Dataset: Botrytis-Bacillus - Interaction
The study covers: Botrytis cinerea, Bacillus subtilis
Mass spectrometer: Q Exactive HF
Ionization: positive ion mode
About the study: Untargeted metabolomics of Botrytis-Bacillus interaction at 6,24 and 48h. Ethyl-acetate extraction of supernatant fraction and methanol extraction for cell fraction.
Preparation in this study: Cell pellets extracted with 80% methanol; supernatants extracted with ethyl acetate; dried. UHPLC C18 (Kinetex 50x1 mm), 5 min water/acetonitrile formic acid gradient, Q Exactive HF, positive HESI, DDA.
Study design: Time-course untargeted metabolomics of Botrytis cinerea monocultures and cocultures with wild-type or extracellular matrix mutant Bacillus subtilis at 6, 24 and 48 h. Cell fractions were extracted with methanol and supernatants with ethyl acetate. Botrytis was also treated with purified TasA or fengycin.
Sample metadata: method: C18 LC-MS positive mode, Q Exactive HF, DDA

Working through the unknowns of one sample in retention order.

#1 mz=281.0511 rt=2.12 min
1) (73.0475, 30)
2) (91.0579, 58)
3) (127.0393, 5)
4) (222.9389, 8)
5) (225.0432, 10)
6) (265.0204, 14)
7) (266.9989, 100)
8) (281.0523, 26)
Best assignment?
Likely siloxane background ion.

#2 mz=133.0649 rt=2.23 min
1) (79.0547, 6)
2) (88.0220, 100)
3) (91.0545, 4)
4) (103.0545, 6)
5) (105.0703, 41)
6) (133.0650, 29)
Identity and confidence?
The ion is C9H9O+. Some main peaks are unassigned, so the spectrum may be mixed.

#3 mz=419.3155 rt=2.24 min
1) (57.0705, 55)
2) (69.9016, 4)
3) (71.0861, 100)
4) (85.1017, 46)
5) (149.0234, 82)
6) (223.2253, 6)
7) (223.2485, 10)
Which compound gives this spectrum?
Ion C26H43O4+, likely [M+H]+ of C26H42O4; structure open. Likely class: Benzene and substituted derivatives.
Peaks:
- 149.0234 C8H5O3+
- 85.1017 C6H13+
- 71.0861 C5H11+
- 57.0705 C4H9+
Candidates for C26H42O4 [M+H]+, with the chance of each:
- 0.30 Diisononyl phthalate, CC(C)CCCCCCOC(=O)c1ccccc1C(=O)OCCCCCCC(C)C
- 0.05 Bis(3,5,5-trimethylhexyl) phthalate, CC(CCOC(=O)c1ccccc1C(=O)OCCC(C)CC(C)(C)C)CC(C)(C)C
- 0.03 bis(2,4-dimethylheptyl) benzene-1,2-dicarboxylate, CCCC(C)CC(C)COC(=O)c1ccccc1C(=O)OCC(C)CC(C)CCC
- 0.62 not listed

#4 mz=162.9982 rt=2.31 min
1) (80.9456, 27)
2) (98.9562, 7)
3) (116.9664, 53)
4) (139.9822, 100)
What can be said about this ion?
Likely inorganic or metal-containing ion.

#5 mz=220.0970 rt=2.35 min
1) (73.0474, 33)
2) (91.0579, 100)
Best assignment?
Tentative composition C12H14NO3+. Possibly formed in the source. Some main peaks are unassigned, so the spectrum may be mixed.

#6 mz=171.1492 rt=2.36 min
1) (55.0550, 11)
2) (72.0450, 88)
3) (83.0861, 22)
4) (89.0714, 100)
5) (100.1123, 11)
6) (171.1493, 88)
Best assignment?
Ion C9H19N2O+, likely [M+H]+ of C9H18N2O; structure open.
Peaks:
- 171.1493 precursor
- 100.1123 C6H14N+ (loss of C3H5NO)
- 89.0714 C3H9N2O+ (loss of C6H10)
- 83.0861 C6H11+ (loss of C3H8N2O)
- 72.0450 C3H6NO+ (loss of C6H13N)
- 55.0550 C4H7+ (loss of C5H12N2O)
Candidates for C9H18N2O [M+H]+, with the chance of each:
- 0.28 3-Cyclohexyl-1,1-dimethylurea, CN(C)C(=O)NC1CCCCC1
- 0.72 not listed

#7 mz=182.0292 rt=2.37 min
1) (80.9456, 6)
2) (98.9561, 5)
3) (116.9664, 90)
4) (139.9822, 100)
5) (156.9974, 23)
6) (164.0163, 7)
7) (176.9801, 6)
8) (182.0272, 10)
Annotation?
Likely inorganic or metal-containing ion.

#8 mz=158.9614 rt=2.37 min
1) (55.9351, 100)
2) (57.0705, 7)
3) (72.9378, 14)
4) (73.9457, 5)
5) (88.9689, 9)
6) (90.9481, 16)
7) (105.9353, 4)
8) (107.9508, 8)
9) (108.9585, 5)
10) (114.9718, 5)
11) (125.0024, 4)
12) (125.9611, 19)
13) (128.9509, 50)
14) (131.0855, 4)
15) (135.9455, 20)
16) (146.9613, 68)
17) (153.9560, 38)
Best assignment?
Likely inorganic or metal-containing ion.

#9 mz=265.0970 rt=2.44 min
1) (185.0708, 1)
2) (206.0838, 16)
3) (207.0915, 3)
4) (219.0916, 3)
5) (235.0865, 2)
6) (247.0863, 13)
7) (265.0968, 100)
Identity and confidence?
[M+H]+ of C16H12N2O2, probably Perlolyrine, OCc1ccc(-c2nccc3c2[nH]c2ccccc23)o1.
Peaks:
- 265.0968 precursor
- 247.0863 C16H11N2O+ (loss of H2O)
- 235.0865 C15H11N2O+ (loss of CH2O)
- 219.0916 C15H11N2+ (loss of CH2O2)
- 207.0915 C14H11N2+ (loss of C2H2O2)
- 206.0838 C14H10N2+•
- 185.0708 C11H9N2O+ (loss of C5H4O)
Candidates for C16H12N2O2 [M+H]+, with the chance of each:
- 0.73 Perlolyrine, OCc1ccc(-c2nccc3c2[nH]c2ccccc23)o1
- 0.27 not listed

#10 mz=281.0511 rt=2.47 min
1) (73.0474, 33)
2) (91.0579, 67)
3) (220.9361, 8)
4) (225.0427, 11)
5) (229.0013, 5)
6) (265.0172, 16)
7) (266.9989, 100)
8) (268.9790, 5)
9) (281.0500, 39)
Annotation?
Likely siloxane background ion.

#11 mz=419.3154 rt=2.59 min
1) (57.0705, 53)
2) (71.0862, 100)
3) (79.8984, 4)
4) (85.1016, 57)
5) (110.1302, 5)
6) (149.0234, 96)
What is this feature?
Ion C26H43O4+, likely [M+H]+ of C26H42O4; structure open. Likely class: Benzene and substituted derivatives.
Peaks:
- 149.0234 C8H5O3+
- 85.1016 C6H13+
- 71.0862 C5H11+
- 57.0705 C4H9+
Candidates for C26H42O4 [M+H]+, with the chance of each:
- 0.30 Diisononyl phthalate, CC(C)CCCCCCOC(=O)c1ccccc1C(=O)OCCCCCCC(C)C
- 0.05 Bis(3,5,5-trimethylhexyl) phthalate, CC(CCOC(=O)c1ccccc1C(=O)OCCC(C)CC(C)(C)C)CC(C)(C)C
- 0.03 bis(2,4-dimethylheptyl) benzene-1,2-dicarboxylate, CCCC(C)CC(C)COC(=O)c1ccccc1C(=O)OCC(C)CC(C)CCC
- 0.62 not listed

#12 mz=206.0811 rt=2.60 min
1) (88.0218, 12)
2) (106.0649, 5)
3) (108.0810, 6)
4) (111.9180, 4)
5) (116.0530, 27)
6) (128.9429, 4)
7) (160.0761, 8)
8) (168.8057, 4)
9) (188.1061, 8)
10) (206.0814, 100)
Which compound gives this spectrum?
The ion is C11H12NO3+. This scan alone may not settle the call.

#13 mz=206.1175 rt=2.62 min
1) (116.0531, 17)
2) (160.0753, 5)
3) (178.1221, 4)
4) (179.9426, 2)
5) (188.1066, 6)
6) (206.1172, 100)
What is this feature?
Ion C12H16NO2+, likely [M+H]+ of C12H15NO2; structure open.

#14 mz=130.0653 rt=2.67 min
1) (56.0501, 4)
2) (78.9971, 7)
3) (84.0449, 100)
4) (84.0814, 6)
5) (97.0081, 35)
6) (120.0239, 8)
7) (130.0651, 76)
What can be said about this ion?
Tentative composition C9H8N+. Some main peaks are unassigned, so the spectrum may be mixed.

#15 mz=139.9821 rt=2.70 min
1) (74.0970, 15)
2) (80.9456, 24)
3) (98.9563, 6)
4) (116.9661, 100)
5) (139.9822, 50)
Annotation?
Likely inorganic or metal-containing ion.

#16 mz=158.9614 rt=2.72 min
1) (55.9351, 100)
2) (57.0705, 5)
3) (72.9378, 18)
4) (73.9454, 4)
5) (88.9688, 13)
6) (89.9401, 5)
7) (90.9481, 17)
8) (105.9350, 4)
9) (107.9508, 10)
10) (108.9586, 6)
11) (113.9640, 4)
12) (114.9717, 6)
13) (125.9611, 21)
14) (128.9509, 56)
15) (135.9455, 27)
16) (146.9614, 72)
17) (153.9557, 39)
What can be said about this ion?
Likely inorganic or metal-containing ion.

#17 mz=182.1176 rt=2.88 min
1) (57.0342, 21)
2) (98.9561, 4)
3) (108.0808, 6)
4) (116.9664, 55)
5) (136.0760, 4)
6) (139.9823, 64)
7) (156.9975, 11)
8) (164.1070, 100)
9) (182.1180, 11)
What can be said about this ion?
Ion C10H16NO2+, likely [M+H]+ of C10H15NO2; structure open.

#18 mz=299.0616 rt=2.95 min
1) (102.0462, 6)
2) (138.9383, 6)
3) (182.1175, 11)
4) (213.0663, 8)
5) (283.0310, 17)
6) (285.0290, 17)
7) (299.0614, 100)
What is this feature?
Tentative composition C12H16N2O3PS+. This scan alone may not settle the call.

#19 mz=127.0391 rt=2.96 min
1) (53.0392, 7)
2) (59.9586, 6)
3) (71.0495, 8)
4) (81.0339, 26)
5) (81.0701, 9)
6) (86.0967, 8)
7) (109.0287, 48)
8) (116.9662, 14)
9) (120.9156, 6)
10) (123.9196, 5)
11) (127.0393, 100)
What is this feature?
Precursor loses H2O to 109.0287, CH2O2 to 81.0339, C2H2O3 to 53.0392. Low-mass fragments fit 109.0287 C6H5O2+, 81.0339 C5H5O+, 71.0495 C4H7O+. Formula: undetermined. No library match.

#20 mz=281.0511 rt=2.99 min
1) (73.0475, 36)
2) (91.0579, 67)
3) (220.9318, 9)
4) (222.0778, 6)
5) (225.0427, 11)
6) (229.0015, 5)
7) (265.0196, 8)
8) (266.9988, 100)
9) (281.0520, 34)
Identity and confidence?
Likely siloxane background ion.

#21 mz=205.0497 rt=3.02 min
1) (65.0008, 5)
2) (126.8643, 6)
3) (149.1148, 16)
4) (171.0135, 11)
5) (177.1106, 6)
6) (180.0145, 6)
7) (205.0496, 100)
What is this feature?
The ion is C11H9O4+. This scan alone may not settle the call.

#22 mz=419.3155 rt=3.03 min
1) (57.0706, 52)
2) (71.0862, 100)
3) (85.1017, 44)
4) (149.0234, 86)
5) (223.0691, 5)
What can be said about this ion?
Ion C26H43O4+, likely [M+H]+ of C26H42O4; structure open. Likely class: Benzene and substituted derivatives.
Peaks:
- 149.0234 C8H5O3+
- 85.1017 C6H13+
- 71.0862 C5H11+
- 57.0706 C4H9+
Candidates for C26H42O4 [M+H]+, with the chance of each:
- 0.30 Diisononyl phthalate, CC(C)CCCCCCOC(=O)c1ccccc1C(=O)OCCCCCCC(C)C
- 0.05 Bis(3,5,5-trimethylhexyl) phthalate, CC(CCOC(=O)c1ccccc1C(=O)OCCC(C)CC(C)(C)C)CC(C)(C)C
- 0.03 bis(2,4-dimethylheptyl) benzene-1,2-dicarboxylate, CCCC(C)CC(C)COC(=O)c1ccccc1C(=O)OCC(C)CC(C)CCC
- 0.62 not listed

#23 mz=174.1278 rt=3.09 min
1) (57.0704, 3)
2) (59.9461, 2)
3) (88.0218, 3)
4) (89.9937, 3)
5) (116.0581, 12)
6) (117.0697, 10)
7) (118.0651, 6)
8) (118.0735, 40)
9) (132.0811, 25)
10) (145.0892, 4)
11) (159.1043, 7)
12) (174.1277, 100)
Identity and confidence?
Ion C12H16N+, likely [M+H]+ of C12H15N; structure open.

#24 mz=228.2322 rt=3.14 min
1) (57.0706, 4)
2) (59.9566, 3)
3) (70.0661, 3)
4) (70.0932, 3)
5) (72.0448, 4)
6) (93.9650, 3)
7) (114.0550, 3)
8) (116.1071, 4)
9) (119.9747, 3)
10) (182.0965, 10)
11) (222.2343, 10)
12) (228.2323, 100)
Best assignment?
Ion C14H30NO+, likely [M+H]+ of C14H29NO; structure open.

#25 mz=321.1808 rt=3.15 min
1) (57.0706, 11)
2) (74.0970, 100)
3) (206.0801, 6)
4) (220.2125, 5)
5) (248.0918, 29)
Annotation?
Ion C17H25N2O4+, likely [M+H]+ of C17H24N2O4; structure open.
Peaks:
- 248.0918 C13H14NO4+ (loss of C4H11N)
- 74.0970 C4H12N+
- 57.0706 C4H9+
